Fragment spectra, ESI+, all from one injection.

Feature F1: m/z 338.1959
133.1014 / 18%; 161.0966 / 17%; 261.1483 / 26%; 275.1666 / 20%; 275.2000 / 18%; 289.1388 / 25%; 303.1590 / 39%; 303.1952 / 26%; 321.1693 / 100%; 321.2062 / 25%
Ion C18H28NO5+, likely [M+NH4]+ of C18H24O5; structure open. Observed at 577 s.

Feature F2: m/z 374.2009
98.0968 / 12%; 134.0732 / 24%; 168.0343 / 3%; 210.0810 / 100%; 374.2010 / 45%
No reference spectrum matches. Formula: undetermined. Small ions: 98.0968 C6H12N+. Observed at 686 s.

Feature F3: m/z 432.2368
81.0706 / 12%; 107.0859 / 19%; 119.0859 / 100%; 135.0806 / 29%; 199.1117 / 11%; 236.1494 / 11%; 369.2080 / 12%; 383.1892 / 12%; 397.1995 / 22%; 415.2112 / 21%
Best ion formula, uncertain: C24H34NO6+. Another ion of the same compound would help confirm this. Observed at 580 s.
Peaks: 369.2080 C23H29O4+ loss of CH5NO2; 236.1494 C10H22NO5+; 199.1117 C14H15O+; 135.0806 C9H11O+; 119.0859 C9H11+; 107.0859 C8H11+; 81.0706 C6H9+

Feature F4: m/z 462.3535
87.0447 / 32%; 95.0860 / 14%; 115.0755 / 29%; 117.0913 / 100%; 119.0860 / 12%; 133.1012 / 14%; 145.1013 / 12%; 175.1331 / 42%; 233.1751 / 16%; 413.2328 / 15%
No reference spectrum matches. Formula candidates: C23H48N3O6+ 0.08. Small ions: 145.1013 C11H13+, 133.1012 C10H13+, 119.0860 C9H11+, 117.0913 C6H13O2+, 115.0755 C6H11O2+, 95.0860 C7H11+, 87.0447 C4H7O2+. Observed at 630 s.

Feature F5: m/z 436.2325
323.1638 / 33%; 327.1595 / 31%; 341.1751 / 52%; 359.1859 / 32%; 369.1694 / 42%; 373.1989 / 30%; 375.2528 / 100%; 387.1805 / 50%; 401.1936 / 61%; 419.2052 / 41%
Ion C23H34NO7+, likely [M+NH4]+ of C23H30O7; structure open. Observed at 549 s.
Peaks: 387.1805 C22H27O6+ loss of CH7NO; 359.1859 C21H27O5+ loss of C2H7NO2; 341.1751 C21H25O4+ loss of C2H9NO3; 327.1595 C20H23O4+

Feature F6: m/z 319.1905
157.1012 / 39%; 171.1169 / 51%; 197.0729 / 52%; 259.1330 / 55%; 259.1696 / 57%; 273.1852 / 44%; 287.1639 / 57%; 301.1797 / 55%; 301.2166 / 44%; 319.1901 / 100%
The ion is C19H27O4+. Observed at 597 s.
Peaks: 319.1901 C19H27O4+ precursor; 301.1797 C19H25O3+ loss of H2O; 273.1852 C18H25O2+ loss of CH2O2; 259.1696 C17H23O2+ loss of C2H4O2; 259.1330 C16H19O3+ loss of C3H8O; 171.1169 C13H15+; 157.1012 C12H13+

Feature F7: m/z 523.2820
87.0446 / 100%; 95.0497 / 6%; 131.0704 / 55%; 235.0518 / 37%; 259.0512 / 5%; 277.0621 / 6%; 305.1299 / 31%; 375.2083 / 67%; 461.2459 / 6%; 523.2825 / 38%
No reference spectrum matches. Formula: undetermined. Small ions: 131.0704 C6H11O3+, 95.0497 C6H7O+, 87.0446 C4H7O2+. Observed at 634 s.

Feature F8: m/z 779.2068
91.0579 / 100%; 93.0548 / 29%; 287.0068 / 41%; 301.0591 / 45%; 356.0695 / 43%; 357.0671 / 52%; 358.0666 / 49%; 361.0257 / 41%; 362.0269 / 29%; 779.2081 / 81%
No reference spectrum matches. Formula: undetermined. Small ions: 93.0548 C3H9O3+. Observed at 753 s.

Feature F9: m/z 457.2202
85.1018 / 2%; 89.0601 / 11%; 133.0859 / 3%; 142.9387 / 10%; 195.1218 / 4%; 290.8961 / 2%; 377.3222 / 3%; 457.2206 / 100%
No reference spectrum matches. Formula: undetermined. Small ions: 133.0859 C6H13O3+, 89.0601 C4H9O2+, 85.1018 C6H13+. Observed at 716 s.

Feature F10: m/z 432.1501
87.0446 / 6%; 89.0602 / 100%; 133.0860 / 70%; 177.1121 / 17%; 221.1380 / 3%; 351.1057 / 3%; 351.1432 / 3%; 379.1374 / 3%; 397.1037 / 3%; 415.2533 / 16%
Best ion formula, uncertain: C18H26NO11+. Observed at 226 s.
Peaks: 177.1121 C8H17O4+; 133.0860 C6H13O3+; 89.0602 C4H9O2+; 87.0446 C4H7O2+

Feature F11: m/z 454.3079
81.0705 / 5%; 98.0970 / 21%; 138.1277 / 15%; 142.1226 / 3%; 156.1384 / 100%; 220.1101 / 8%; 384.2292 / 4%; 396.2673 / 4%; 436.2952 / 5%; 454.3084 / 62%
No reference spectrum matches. Formula candidates: C25H45NO4P+ 0.60. Top candidate: [M+H]+ of C25H44NO4P. If C25H45NO4P+: fragment formulas: 220.1101 C9H19NO3P+, 156.1384 C9H18NO+, 138.1277 C9H16N+, 98.0970 C6H12N+, 81.0705 C6H9+. Observed at 664 s.

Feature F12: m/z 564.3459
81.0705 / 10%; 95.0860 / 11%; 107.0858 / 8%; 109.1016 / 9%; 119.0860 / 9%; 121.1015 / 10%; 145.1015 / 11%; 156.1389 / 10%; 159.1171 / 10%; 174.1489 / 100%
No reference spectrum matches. Formula candidates: C31H51NO6P+ 0.12; C30H50N3O5S+ 0.09. Small ions: 159.1171 C12H15+, 156.1389 C9H18NO+, 145.1015 C11H13+, 121.1015 C9H13+, 119.0860 C9H11+, 109.1016 C8H13+, 107.0858 C8H11+, 95.0860 C7H11+, 81.0705 C6H9+. Observed at 613 s.

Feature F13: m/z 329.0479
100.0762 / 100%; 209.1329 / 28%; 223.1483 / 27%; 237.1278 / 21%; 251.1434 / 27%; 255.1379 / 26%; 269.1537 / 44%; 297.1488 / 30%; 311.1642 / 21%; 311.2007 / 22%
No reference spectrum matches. Formula: undetermined. Small ions: 100.0762 C5H10NO+. Observed at 606 s.

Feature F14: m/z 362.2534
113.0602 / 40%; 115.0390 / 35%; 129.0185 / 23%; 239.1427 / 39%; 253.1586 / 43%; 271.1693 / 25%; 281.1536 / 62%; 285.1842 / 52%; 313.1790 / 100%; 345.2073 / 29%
Best ion formula, uncertain: C18H36NO6+. A better scan would help confirm this. Much of the strong signal is not assigned to this ion. Observed at 631 s.

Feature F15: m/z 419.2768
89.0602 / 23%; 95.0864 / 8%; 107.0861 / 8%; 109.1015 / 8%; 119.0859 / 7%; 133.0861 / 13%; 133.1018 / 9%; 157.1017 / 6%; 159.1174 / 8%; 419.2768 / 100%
Ion C23H40NaO5+, likely [M+Na]+ of C23H40O5; structure open. Another ion of the same compound would help confirm this. Observed at 643 s.
Peaks: 419.2768 C23H40NaO5+ precursor; 159.1174 C12H15+; 157.1017 C12H13+; 133.1018 C10H13+; 119.0859 C9H11+; 109.1015 C8H13+; 107.0861 C8H11+; 95.0864 C7H11+

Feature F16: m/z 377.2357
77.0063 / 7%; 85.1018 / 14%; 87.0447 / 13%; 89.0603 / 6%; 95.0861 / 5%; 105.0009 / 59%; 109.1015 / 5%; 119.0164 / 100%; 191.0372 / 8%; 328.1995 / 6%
Ion C19H37O5S+, likely [M+H]+ of C19H36O5S; structure open. Likely class: Carboxylic acids and derivatives. A better scan would help confirm this. Observed at 646 s.
Peaks: 191.0372 C7H11O4S+; 119.0164 C4H7O2S+; 109.1015 C8H13+; 105.0009 C3H5O2S+; 95.0861 C7H11+; 87.0447 C4H7O2+; 85.1018 C6H13+; 77.0063 C2H5OS+

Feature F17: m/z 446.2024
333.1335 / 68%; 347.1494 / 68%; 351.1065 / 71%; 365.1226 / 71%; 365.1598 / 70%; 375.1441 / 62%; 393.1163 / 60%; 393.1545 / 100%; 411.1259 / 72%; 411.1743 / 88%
Ion C20H32NO10+, likely [M+NH4]+ of C20H28O10; structure open. Observed at 286 s.
Peaks: 393.1545 C20H25O8+ loss of 2 H2O + NH3; 375.1441 C20H23O7+ loss of H9NO3; 365.1598 C19H25O7+ loss of CH7NO3; 347.1494 C19H23O6+ loss of CH9NO4; 333.1335 C18H21O6+

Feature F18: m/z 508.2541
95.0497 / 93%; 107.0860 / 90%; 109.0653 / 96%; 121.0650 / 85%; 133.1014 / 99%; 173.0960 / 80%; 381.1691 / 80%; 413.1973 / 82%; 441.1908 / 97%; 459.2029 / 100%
Best ion formula, uncertain: C26H38NO9+. Observed at 513 s.
Peaks: 459.2029 C25H31O8+ loss of CH7NO; 441.1908 C25H29O7+ loss of CH9NO2; 413.1973 C24H29O6+ loss of C2H9NO3; 173.0960 C12H13O+; 133.1014 C10H13+; 121.0650 C8H9O+; 109.0653 C7H9O+; 107.0860 C8H11+; 95.0497 C6H7O+

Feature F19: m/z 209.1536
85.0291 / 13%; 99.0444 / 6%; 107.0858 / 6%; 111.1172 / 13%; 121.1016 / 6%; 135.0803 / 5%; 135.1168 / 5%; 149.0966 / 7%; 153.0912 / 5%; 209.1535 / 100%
The ion is C13H21O2+. A better scan would help confirm this. Observed at 585 s.
Peaks: 209.1535 C13H21O2+ precursor; 153.0912 C9H13O2+ loss of C4H8; 149.0966 C10H13O+ loss of C3H8O; 135.1168 C10H15+ loss of C3H6O2; 135.0803 C9H11O+ loss of C4H10O; 121.1016 C9H13+ loss of C4H8O2; 111.1172 C8H15+ loss of C5H6O2; 107.0858 C8H11+; 99.0444 C5H7O2+; 85.0291 C4H5O2+

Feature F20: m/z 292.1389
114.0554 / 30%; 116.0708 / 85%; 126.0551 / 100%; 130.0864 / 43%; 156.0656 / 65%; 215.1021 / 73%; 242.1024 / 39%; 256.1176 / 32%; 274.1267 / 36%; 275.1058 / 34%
Ion C12H22NO7+, likely [M+H]+ of C12H21NO7; structure open. Observed at 61 s.
Peaks: 242.1024 C11H16NO5+ loss of CH6O2; 156.0656 C7H10NO3+; 130.0864 C6H12NO2+; 126.0551 C6H8NO2+; 116.0708 C5H10NO2+; 114.0554 C5H8NO2+

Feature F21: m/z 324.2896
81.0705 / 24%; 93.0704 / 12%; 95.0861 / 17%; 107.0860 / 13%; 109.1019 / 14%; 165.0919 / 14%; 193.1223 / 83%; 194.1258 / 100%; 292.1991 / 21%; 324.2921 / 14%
The ion is C20H38NO2+. Observed at 644 s.

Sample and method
Source given for the study: environmental samples
MS platform: Q Exactive
Study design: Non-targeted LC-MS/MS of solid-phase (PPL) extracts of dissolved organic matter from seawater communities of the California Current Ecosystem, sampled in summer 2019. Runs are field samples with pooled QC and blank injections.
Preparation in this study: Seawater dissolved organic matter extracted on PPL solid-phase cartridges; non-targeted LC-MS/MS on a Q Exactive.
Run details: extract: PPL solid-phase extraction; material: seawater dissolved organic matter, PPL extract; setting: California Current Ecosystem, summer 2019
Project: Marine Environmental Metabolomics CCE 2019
